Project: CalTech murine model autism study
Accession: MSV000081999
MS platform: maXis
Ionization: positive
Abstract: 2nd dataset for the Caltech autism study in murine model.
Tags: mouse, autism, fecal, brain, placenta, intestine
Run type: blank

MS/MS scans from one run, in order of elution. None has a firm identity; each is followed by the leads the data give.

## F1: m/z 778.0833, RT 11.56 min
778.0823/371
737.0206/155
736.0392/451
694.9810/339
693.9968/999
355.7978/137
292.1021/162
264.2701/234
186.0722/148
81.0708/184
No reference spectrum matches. No formula scored well. Losses from the precursor: C3H6 to 736.0392.

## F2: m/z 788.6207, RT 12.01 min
788.6234/116 (precursor)
787.0392/71
786.6038/45
606.5550/70
605.5434/75
186.0789/46
185.0751/87
184.0719/999 (C5H15NO4P+)
117.0911/75 (C6H13O2+)
87.0454/62
C44H87NO8P+; most likely C44H86NO8P as [M+H]+. No structure assigned. Likely class: Glycerophospholipids.

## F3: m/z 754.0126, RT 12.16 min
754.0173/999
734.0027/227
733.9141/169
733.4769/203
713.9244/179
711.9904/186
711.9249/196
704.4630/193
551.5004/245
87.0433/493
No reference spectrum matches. No formula scored well. Losses from the precursor: HF to 734.0027.

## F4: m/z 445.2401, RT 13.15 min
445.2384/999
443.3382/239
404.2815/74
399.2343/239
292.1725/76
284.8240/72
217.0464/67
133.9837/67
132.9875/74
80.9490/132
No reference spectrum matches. No formula scored well. Losses from the precursor: CH2O2 to 399.2343.

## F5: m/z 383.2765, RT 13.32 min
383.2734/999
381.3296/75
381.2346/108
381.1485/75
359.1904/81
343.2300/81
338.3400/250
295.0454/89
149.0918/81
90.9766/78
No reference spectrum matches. No formula scored well.

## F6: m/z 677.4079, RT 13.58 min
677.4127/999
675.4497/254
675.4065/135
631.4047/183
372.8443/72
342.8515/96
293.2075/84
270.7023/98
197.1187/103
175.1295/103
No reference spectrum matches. No formula scored well. Losses from the precursor: CH2O2 to 631.4047.

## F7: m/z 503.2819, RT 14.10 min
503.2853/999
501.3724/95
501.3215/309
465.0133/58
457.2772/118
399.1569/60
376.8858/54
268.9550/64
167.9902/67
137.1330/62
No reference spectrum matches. No formula scored well. Losses from the precursor: CH2O2 to 457.2772.

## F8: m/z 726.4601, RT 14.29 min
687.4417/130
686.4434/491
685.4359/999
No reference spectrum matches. Candidate ion formulas, none certain: C35H68NO14+ 0.38.

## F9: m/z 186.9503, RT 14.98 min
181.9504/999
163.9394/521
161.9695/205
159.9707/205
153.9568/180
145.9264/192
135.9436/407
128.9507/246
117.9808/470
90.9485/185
Likely inorganic or metal-containing ion.

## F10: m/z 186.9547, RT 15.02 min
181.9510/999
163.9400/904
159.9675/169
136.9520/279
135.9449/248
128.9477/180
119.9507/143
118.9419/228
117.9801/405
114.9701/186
Likely inorganic or metal-containing ion.
